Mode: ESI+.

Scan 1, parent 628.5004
{87.0441, 5} [C4H7O2+];{89.0598, 100} [C4H9O2+];{133.0860, 74} [C6H13O3+];{177.1125, 21} [C8H17O4+];{415.2541, 22} [C18H39O10+]
Result: [M+NH4]+ of C32H66O10; a weak lead is CCCCCCCCCCCCCCOCCOCCOCCOCCOCCOCCOCCOCCOCCO or something close to it. Likely class: Organooxygen compounds. Estimated probability 0.66. Eluted at 13.6 min.
Possible structures for C32H66O10 [M+NH4]+ (probability): CCCCCCCCCCCCCCOCCOCCOCCOCCOCCOCCOCCOCCOCCO: 0.66; something else: 0.34

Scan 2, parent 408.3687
{89.0598, 94};{107.0702, 9} [C4H11O3+];{133.0860, 51};{151.0967, 9} [C6H15O4+];{177.1125, 9};{195.1228, 100} [C8H19O5+];{358.2202, 7};{376.2308, 9}
Result: [M+NH4]+ of C22H46O5; a weak lead is 2-[2-[2-(2-tetradecoxyethoxy)ethoxy]ethoxy]ethanol, CCCCCCCCCCCCCCOCCOCCOCCOCCO or something close to it. Likely class: Organooxygen compounds. Estimated probability 0.64. Eluted at 13.5 min.
Possible structures for C22H46O5 [M+NH4]+ (probability): 2-[2-[2-(2-tetradecoxyethoxy)ethoxy]ethoxy]ethanol, CCCCCCCCCCCCCCOCCOCCOCCOCCO: 0.64; something else: 0.36

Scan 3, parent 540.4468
{89.0598, 100};{133.0860, 77};{177.1122, 19};{239.1490, 5} [C10H23O6+];{327.2013, 43} [C14H31O8+]
Result: [M+NH4]+ of C28H58O8; a weak lead is CCCCCCCCCCCCCCOCCOCCOCCOCCOCCOCCOCCO or something close to it. Likely class: Organooxygen compounds. Estimated probability 0.61. Eluted at 13.5 min.
Possible structures for C28H58O8 [M+NH4]+ (probability): CCCCCCCCCCCCCCOCCOCCOCCOCCOCCOCCOCCO: 0.61; something else: 0.39

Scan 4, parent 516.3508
{83.0493, 5} [C5H7O+];{85.1013, 20} [C6H13+];{87.0442, 49} [C4H7O2+];{89.0598, 19};{95.0853, 4} [C7H11+];{97.0651, 4} [C6H9O+];{103.0391, 100} [C4H7O3+];{109.1011, 4} [C8H13+];{121.0647, 27} [C8H9O+];{131.0706, 40} [C6H11O3+];{133.0859, 13};{135.0806, 24} [C9H11O+];{147.0650, 6} [C6H11O4+];{147.0807, 4} [C10H11O+];{165.0915, 25} [C10H13O2+];{175.0961, 13} [C8H15O4+];{179.1074, 10} [C11H15O2+];{209.1176, 6} [C12H17O3+];{221.1165, 12} [C13H17O3+];{235.1169, 5} [C10H19O6+];{241.1441, 29} [C13H21O4+];{247.2046, 7} [C17H27O+];{260.2368, 8} [C18H30N+];{291.2308, 19} [C19H31O2+];{373.1860, 23} [C18H29O8+];{447.3496, 5};{516.3576, 24} [C27H50NO8+ precursor]
Result: [M+NH4]+ of C27H46O8; a weak lead is CCCCCCCCCc1ccc(OCCOCCOCCOCCOCCOCC(=O)O)cc1 or something close to it. Estimated probability 0.52. Eluted at 13.4 min.
Possible structures for C27H46O8 [M+NH4]+ (probability): CCCCCCCCCc1ccc(OCCOCCOCCOCCOCCOCC(=O)O)cc1: 0.42; CCC(C)CCC(CC)c1ccc(OCCOCCOCCOCCOCCOCC(=O)O)cc1: 0.08; something else: 0.50

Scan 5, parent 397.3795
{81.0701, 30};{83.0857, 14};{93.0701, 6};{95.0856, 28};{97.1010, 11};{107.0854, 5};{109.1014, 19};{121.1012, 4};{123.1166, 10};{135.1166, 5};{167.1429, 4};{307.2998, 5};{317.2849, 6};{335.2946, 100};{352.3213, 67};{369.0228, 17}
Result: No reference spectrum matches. Ranked ion formulas (unconfirmed): C24H49N2O2+ (77% of fragment height). Losses from the precursor: C2H7N to 352.3213. Small ions: 135.1166 C10H15+, 123.1166 C9H15+, 109.1014 C8H13+, 107.0854 C8H11+, 97.1010 C7H13+, 95.0856 C7H11+, 93.0701 C7H9+, 83.0857 C6H11+, 81.0701 C6H9+. Eluted at 13.5 min.

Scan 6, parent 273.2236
{77.0060, 3} [C2H5OS+];{81.0702, 4} [C6H9+];{83.0857, 11} [C6H11+];{85.1013, 3} [C6H13+];{87.0262, 2} [C4H7S+];{91.0212, 5} [C3H7OS+];{95.0855, 3} [C7H11+];{97.1013, 10} [C7H13+];{101.0421, 2} [C5H9S+];{109.1012, 3} [C8H13+];{111.1169, 4} [C8H15+];{115.0581, 1} [C6H11S+];{125.1319, 1} [C9H17+];{133.1010, 1};{135.0801, 1};{137.1322, 1} [C10H17+];{147.1167, 1};{149.0961, 2};{163.1117, 1};{165.1280, 1};{185.1357, 1} [C11H21S+ (C5H12O lost)];{203.1460, 2} [C11H23OS+ (C5H10 lost)];{217.1616, 2} [C12H25OS+ (C4H8 lost)];{255.2121, 2};{273.2239, 100} [C16H33OS+ precursor]
Result: C16H33OS+; most likely C16H32OS as [M+H]+. No structure assigned. Estimated probability 0.86. Eluted at 13.5 min.

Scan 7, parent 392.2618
{81.0701, 8} [C6H9+];{95.0856, 8} [C7H11+];{126.0370, 6} [C6H8NS+];{152.0530, 7} [C8H10NS+];{332.2413, 6} [C21H34NS+ (C2H4O2 lost)];{342.2253, 68} [C22H32NS+ (CH6O2 lost)];{360.2361, 100} [C22H34NOS+ (CH4O lost)];{392.2621, 43} [C23H38NO2S+ precursor]
Result: Ion formula probably C23H38NO2S+. Estimated probability 0.51. Eluted at 13.5 min.

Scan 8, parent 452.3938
{89.0598, 100};{101.0710, 46};{133.0860, 75};{151.0967, 7} [C6H15O4+];{177.1123, 10};{195.1230, 6} [C8H19O5+];{239.1491, 86} [C10H23O6+]
Result: [M+NH4]+ of C24H50O6; a weak lead is CCCCCCCCCCCCCCOCCOCCOCCOCCOCCO or something close to it. Likely class: Organooxygen compounds. Estimated probability 0.68. Eluted at 13.5 min.
Possible structures for C24H50O6 [M+NH4]+ (probability): CCCCCCCCCCCCCCOCCOCCOCCOCCOCCO: 0.68; something else: 0.32

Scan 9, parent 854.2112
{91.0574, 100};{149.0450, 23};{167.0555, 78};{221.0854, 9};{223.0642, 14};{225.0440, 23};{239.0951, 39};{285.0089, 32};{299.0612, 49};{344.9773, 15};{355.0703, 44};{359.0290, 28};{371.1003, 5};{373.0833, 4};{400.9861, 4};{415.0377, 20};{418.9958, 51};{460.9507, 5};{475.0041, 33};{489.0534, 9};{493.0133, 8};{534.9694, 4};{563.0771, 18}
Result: Likely siloxane background ion. Estimated probability 0.95. Eluted at 13.4 min.

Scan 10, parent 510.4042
{85.1013, 26} [C6H13+];{89.0598, 100} [C4H9O2+];{95.0854, 4} [C7H11+];{133.0859, 65} [C6H13O3+];{177.1124, 27} [C8H17O4+];{239.1477, 4} [C10H23O6+];{283.1753, 44} [C12H27O7+];{305.1605, 5};{399.9162, 5};{465.3774, 21} [C25H53O7+ (CH3NO lost)]
Result: C26H56NO8+; most likely C26H52O8 as [M+NH4]+. No structure assigned. Estimated probability 0.74. Eluted at 13.5 min.

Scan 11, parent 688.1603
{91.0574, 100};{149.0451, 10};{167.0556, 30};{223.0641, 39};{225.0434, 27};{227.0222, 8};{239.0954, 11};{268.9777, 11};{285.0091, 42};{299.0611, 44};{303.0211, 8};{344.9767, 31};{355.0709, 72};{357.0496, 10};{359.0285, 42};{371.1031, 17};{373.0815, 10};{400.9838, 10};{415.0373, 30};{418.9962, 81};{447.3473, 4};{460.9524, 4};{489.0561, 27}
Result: Likely siloxane background ion. Estimated probability 0.95. Eluted at 13.5 min.

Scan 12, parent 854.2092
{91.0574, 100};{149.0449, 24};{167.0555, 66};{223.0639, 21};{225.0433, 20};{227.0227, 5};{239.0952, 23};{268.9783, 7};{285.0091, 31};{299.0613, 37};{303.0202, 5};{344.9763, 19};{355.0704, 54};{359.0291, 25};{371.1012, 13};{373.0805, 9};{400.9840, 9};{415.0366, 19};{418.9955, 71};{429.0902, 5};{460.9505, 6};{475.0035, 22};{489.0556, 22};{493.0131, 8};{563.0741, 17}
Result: Likely siloxane background ion. Estimated probability 0.95. Eluted at 13.5 min.

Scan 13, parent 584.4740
{87.0443, 4} [C4H7O2+];{89.0598, 100} [C4H9O2+];{133.0860, 69} [C6H13O3+];{177.1123, 22} [C8H17O4+];{371.2279, 32} [C16H35O9+]
Result: [M+NH4]+ of C30H62O9; a weak lead is CCCCCCCCCCCCCCOCCOCCOCCOCCOCCOCCOCCOCCO or something close to it. Likely class: Organooxygen compounds. Estimated probability 0.63. Eluted at 13.6 min.
Possible structures for C30H62O9 [M+NH4]+ (probability): CCCCCCCCCCCCCCOCCOCCOCCOCCOCCOCCOCCOCCO: 0.63; something else: 0.37

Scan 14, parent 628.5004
{87.0441, 7} [C4H7O2+];{89.0598, 100} [C4H9O2+];{133.0859, 73} [C6H13O3+];{177.1123, 19} [C8H17O4+];{415.2540, 22} [C18H39O10+]
Result: [M+NH4]+ of C32H66O10; a weak lead is CCCCCCCCCCCCCCOCCOCCOCCOCCOCCOCCOCCOCCOCCO or something close to it. Likely class: Organooxygen compounds. Estimated probability 0.66. Eluted at 13.5 min.
Possible structures for C32H66O10 [M+NH4]+ (probability): CCCCCCCCCCCCCCOCCOCCOCCOCCOCCOCCOCCOCCOCCO: 0.66; something else: 0.34

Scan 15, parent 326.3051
{79.0543, 3} [C6H7+];{81.0701, 22} [C6H9+];{83.0856, 21} [C6H11+];{93.0701, 3} [C7H9+];{95.0856, 27} [C7H11+];{97.1011, 23} [C7H13+];{107.0856, 9} [C8H11+];{109.1012, 15} [C8H13+];{111.1167, 8} [C8H15+];{121.1009, 14} [C9H13+];{123.1168, 7} [C9H15+];{135.1169, 12} [C10H15+];{137.1323, 2} [C10H17+];{149.1327, 3} [C11H17+];{151.1486, 3} [C11H19+];{182.1537, 2} [C11H20NO+];{247.2427, 3} [C18H31+ (C2H9NO2 lost)];{265.2530, 4} [C18H33O+ (C2H7NO lost)];{280.2726, 3};{285.2255, 20};{308.2947, 25} [C20H38NO+ (H2O lost)];{309.2783, 46} [C20H37O2+ (NH3 lost)];{326.3054, 100} [C20H40NO2+ precursor]
Result: A weak lead: NAE 18:1, C20H39NO2, [M+H]+. Estimated probability 0.52. Eluted at 13.4 min.

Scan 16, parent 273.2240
{77.0058, 10} [C2H5OS+];{81.0701, 2} [C6H9+];{83.0857, 10} [C6H11+];{85.1013, 2} [C6H13+];{87.0263, 2} [C4H7S+];{91.0213, 3} [C3H7OS+];{95.0855, 3} [C7H11+];{97.1013, 8} [C7H13+];{101.0421, 2} [C5H9S+];{109.1013, 2} [C8H13+];{111.1169, 3} [C8H15+];{115.0579, 2} [C6H11S+];{119.0526, 1} [C5H11OS+];{121.0649, 3};{123.1166, 1} [C9H15+];{147.1164, 1};{149.0958, 1};{189.0735, 1};{189.1302, 1} [C10H21OS+ (C6H12 lost)];{199.1499, 1};{203.1466, 3} [C11H23OS+ (C5H10 lost)];{217.1609, 2} [C12H25OS+ (C4H8 lost)];{255.2124, 1};{273.2240, 100} [C16H33OS+ precursor]
Result: C16H33OS+; most likely C16H32OS as [M+H]+. No structure assigned. This scan alone may not settle the call. Estimated probability 0.80. Eluted at 13.4 min.

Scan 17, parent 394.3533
{85.1014, 12} [C6H13+];{89.0599, 100};{93.0699, 7} [C7H9+];{107.0702, 9} [C4H11O3+];{133.0861, 52};{195.1219, 41} [C8H19O5+];{358.2201, 22};{362.2530, 11};{376.1882, 7};{376.2277, 43};{377.3281, 37} [C21H45O5+ (NH3 lost)]
Result: [M+NH4]+ of C21H44O5; a weak lead is 2-[2-[2-(2-tridecoxyethoxy)ethoxy]ethoxy]ethanol, CCCCCCCCCCCCCOCCOCCOCCOCCO or something close to it. Likely class: Organooxygen compounds. Estimated probability 0.60. Eluted at 13.4 min.
Possible structures for C21H44O5 [M+NH4]+ (probability): 2-[2-[2-(2-tridecoxyethoxy)ethoxy]ethoxy]ethanol, CCCCCCCCCCCCCOCCOCCOCCOCCO: 0.60; something else: 0.40

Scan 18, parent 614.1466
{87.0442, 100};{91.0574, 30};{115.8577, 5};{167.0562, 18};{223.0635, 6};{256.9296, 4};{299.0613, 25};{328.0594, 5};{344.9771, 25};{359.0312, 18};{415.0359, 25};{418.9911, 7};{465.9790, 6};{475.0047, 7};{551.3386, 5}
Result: Likely siloxane background ion. This scan alone may not settle the call. Estimated probability 0.93. Eluted at 13.4 min.

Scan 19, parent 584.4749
{87.0441, 6} [C4H7O2+];{89.0598, 100} [C4H9O2+];{133.0860, 73} [C6H13O3+];{177.1122, 25} [C8H17O4+];{283.1751, 5} [C12H27O7+];{371.2278, 35} [C16H35O9+]
Result: [M+NH4]+ of C30H62O9; a weak lead is CCCCCCCCCCCCCCOCCOCCOCCOCCOCCOCCOCCOCCO or something close to it. Likely class: Organooxygen compounds. Estimated probability 0.63. Eluted at 13.5 min.
Possible structures for C30H62O9 [M+NH4]+ (probability): CCCCCCCCCCCCCCOCCOCCOCCOCCOCCOCCOCCOCCO: 0.63; something else: 0.37
